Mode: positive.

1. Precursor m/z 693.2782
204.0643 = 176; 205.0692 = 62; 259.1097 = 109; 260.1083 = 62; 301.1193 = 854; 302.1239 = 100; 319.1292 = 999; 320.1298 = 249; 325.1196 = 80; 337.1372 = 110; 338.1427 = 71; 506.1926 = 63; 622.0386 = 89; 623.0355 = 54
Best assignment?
C35H41N4O11+; most likely C35H40N4O11 as [M+H]+. No structure assigned. Class: Tetrapyrroles and derivatives. Estimated probability 0.72. Retention 4.2 min.
Peak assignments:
  506.1926: C27H28N3O7+
  319.1292: C16H19N2O5+
  301.1193: C16H17N2O4+
  260.1083: C6H18N3O8+
  259.1097: C17H13N3+•
  204.0643: C9H8N4O2+•
Structure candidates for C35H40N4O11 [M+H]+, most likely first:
  COC(=O)C1C(=O)c2c([nH]c(Cc3[nH]c(C=O)c(C)c3CCO)c2C)C1c1[nH]c(C=C2NC(=O)C(C(O)CO)=C2CO)c(C)c1CCC(=O)O (in silico) (11%)
  not listed (89%)

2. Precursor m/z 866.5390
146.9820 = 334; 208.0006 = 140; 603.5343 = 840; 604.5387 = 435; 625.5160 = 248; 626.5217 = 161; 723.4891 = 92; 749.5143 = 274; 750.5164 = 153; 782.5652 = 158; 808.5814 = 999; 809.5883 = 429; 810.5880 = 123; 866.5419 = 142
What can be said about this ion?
No confident formula. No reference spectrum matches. Retention 8.9 min.

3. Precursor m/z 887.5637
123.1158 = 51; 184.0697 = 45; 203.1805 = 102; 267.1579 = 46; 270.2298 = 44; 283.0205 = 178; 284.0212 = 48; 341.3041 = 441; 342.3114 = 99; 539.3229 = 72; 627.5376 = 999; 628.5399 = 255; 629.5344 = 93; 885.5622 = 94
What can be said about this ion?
The ion is C47H84O13P+. Retention 7.3 min.

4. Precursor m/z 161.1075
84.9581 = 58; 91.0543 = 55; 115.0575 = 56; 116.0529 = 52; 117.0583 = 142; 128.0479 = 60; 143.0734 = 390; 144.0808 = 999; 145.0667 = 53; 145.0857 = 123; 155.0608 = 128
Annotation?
Likely Tryptamine, NCCc1c[nH]c2ccccc12 (C10H12N2, [M+H]+). Class: Indoles and derivatives. Estimated probability 0.80. Retention 1.7 min.
Peak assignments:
  144.0808: C10H10N+ (loss of NH3)
  143.0734: C10H9N+•
  117.0583: C8H7N+•
  91.0543: C7H7+ (loss of C3H6N2)
Structure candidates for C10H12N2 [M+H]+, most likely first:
  Tryptamine, NCCc1c[nH]c2ccccc12 (80%)
  not listed (20%)

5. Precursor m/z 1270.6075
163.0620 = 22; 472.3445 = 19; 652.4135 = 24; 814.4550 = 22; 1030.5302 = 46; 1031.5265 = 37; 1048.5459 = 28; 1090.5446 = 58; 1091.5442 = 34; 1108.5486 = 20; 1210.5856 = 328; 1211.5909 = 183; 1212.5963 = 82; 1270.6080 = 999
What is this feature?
C58H96NO29+; most likely C58H95NO29 as [M+H]+. No structure assigned. Class: Steroids and steroid derivatives. Estimated probability 0.87. Retention 4.1 min.
Peak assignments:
  1270.6080: C58H96NO29+ precursor
  1211.5909: C56H93NO27+•
  1210.5856: C56H92NO27+ (loss of C2H4O2)
  1090.5446: C52H84NO23+
  1031.5265: C47H83O24+
  1030.5302: C43H84NO26+
Structure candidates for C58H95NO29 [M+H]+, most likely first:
  Esculeoside A, CC(=O)OC1CC(COC2OC(CO)C(O)C(O)C2O)CNC12OC1CC3C4CCC5CC(OC6OC(CO)C(OC7OC(CO)C(O)C(OC8OCC(O)C(O)C8O)C7OC7OC(CO)C(O)C(O)C7O)C(O)C6O)CCC5(C)C4CCC3(C)C1C2C (47%)
  CC(=O)OC1C(OC2OC(CO)C(O)C(O)C2O)C(C)CNC12OC1CC3C4CCC5CC(OC6OC(CO)C(OC7OC(CO)C(O)C(OC8OCC(O)C(O)C8O)C7OC7OC(CO)C(O)C(O)C7O)C(O)C6O)CCC5(C)C4CCC3(C)C1C2C (9%)
  CC(=O)OC1CC(COC2OC(CO)C(O)C(O)C2O)CNC12OC1CC3C4CCC5CC(OC6OC(CO)C(OC7OC(CO)C(OC8OCC(O)C(O)C8O)C(O)C7OC7OC(CO)C(O)C(O)C7O)C(O)C6O)CCC5(C)C4CCC3(C)C1C2C (9%)
  CC(=O)OC1CC(COC2OC(CO)C(O)C(O)C2O)CNC12OC1CC3C4CCC5CC(OC6OC(CO)C(OC7OC(CO)C(O)C(O)C7OC7OC(CO)C(O)C(OC8OCC(O)C(O)C8O)C7O)C(O)C6O)CCC5(C)C4CCC3(C)C1C2C (6%)
  not listed (29%)

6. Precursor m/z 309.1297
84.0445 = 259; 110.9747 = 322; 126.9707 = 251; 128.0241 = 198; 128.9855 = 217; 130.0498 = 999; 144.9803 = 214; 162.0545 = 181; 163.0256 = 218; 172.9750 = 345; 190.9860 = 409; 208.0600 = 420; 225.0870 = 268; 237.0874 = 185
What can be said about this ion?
Best ion formula, uncertain: C11H21N2O8+. The call may need more than this one scan. Retention 0.3 min.

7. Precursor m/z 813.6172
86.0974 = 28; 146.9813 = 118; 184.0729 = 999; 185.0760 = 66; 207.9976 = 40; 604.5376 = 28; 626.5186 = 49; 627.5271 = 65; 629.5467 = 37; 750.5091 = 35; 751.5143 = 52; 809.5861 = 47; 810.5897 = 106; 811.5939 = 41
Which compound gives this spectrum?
A weak lead: PC 38:3, C46H86NO8P, [M+H]+. What was isolated is the M+1 isotope of that ion. Estimated probability 0.54. Retention 9.7 min.

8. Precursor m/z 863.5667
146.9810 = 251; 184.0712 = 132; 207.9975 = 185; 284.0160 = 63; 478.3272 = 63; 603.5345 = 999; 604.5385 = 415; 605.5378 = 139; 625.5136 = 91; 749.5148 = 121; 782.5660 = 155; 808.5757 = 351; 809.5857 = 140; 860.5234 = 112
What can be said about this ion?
Best ion formula, uncertain: C45H84O13P+. Another ion of the same compound would help confirm this. Retention 8.5 min.

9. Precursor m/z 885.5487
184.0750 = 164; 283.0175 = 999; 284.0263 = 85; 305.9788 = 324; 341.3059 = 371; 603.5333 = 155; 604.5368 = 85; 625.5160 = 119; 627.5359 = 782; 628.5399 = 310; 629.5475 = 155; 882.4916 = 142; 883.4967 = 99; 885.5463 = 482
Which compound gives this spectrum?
The ion is C45H83NaO13P+. Class: Glycerophospholipids. Estimated probability 0.96. Retention 9.4 min.
Peak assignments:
  885.5463: C45H83NaO13P+ precursor
  629.5475: C39H74NaO4+
  627.5359: C41H71O4+
  341.3059: C21H41O3+

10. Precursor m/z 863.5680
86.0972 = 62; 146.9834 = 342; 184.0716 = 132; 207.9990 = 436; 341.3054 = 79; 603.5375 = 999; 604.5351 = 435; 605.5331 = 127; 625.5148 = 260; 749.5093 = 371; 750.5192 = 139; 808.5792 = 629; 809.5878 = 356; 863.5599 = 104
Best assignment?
Best ion formula, uncertain: C45H84O13P+. Another ion of the same compound would help confirm this. Retention 9.5 min.

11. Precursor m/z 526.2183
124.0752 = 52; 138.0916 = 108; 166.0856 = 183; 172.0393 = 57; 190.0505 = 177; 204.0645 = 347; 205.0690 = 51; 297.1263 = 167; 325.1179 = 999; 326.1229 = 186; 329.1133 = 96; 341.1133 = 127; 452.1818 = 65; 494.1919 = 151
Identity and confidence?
C27H32N3O8+; most likely C27H31N3O8 as [M+H]+. No structure assigned. Class: Tetrapyrroles and derivatives. Estimated probability 0.83. Retention 4.2 min.
Peak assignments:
  494.1919: C26H28N3O7+ (loss of CH4O)
  452.1818: C24H26N3O6+ (loss of C3H6O2)
  341.1133: C18H17N2O5+
  329.1133: C17H17N2O5+
  325.1179: C18H17N2O4+
  204.0645: C11H10NO3+
  190.0505: C10H8NO3+
  172.0393: C10H6NO2+
  166.0856: C9H12NO2+
  138.0916: C8H12NO+
  124.0752: C7H10NO+

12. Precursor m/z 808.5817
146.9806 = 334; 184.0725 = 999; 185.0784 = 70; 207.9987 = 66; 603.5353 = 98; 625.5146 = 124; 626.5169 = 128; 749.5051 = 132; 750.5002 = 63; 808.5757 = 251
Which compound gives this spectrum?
The ion is C44H84NNaO8P+. Class: Glycerophospholipids. This scan alone may not settle the call. Estimated probability 0.91. Retention 7.5 min.
Peak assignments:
  808.5757: C44H84NNaO8P+ precursor
  603.5353: C39H71O4+
  207.9987: C3H8NNaO6P+

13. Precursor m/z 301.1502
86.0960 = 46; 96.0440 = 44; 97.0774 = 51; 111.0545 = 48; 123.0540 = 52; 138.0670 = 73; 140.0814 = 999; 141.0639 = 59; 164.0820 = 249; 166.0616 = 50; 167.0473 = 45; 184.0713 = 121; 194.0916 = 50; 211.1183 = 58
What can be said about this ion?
Best ion formula, uncertain: C12H21N4O5+. Estimated probability 0.54. Retention 0.8 min.
Peak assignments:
  211.1183: C9H15N4O2+ (loss of C3H6O3)
  194.0916: C9H12N3O2+
  184.0713: C7H10N3O3+
  166.0616: C7H8N3O2+
  164.0820: C8H10N3O+
  140.0814: C6H10N3O+
  138.0670: C6H8N3O+
  111.0545: C5H7N2O+
  96.0440: C5H6NO+
  86.0960: C5H12N+

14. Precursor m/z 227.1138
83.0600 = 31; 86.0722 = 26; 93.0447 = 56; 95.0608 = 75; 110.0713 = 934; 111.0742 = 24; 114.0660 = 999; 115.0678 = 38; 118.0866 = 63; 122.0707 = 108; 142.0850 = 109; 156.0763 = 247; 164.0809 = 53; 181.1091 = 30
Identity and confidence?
Likely Carnosine, NCCC(=O)NC(Cc1cnc[nH]1)C(=O)O (C9H14N4O3, [M+H]+). Class: Peptidomimetics. Estimated probability 0.87. Retention 0.2 min.
Peak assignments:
  164.0809: C8H10N3O+ (loss of CH5NO2)
  156.0763: C6H10N3O2+ (piece *NC(Cc1cnc[nH]1)C(=O)O)
  122.0707: C6H8N3+
  118.0866: C5H12NO2+
  114.0660: C4H8N3O+
  110.0713: C5H8N3+ histidine immonium
  95.0608: C5H7N2+
  93.0447: C5H5N2+
Structure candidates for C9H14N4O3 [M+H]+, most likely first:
  Carnosine, NCCC(=O)NC(Cc1cnc[nH]1)C(=O)O (87%)
  not listed (13%)

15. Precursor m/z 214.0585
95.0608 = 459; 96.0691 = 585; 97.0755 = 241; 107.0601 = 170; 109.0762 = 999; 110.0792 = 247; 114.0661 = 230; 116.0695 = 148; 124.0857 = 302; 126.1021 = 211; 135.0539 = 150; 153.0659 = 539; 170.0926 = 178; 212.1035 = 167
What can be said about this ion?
By mass alone: 153.0659 C7H9N2O2+, 114.0661 C4H8N3O+, 107.0601 C6H7N2+, 95.0608 C5H7N2+. No confident formula. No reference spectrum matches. Retention 0.3 min.

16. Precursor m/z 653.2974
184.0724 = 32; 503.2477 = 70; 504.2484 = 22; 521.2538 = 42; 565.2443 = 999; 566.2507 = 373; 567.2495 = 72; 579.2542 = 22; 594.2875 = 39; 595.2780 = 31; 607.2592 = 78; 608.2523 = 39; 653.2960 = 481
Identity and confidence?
Best ion formula, uncertain: C37H41N4O7+. The call may need more than this one scan. Estimated probability 0.65. Retention 9.2 min.
Peak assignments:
  653.2960: C37H41N4O7+ precursor
  565.2443: C33H33N4O5+ (loss of C4H8O2)

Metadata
Source given for the study: food metagenome
MS platform: maXis
Preparation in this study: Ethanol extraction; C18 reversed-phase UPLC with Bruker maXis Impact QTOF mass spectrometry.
Method: C18 RP-UPLC, Bruker maXis Impact QTOF
Extract: ethanol
Material: food
Project: ONR - Human Diet - QTOF
Accession: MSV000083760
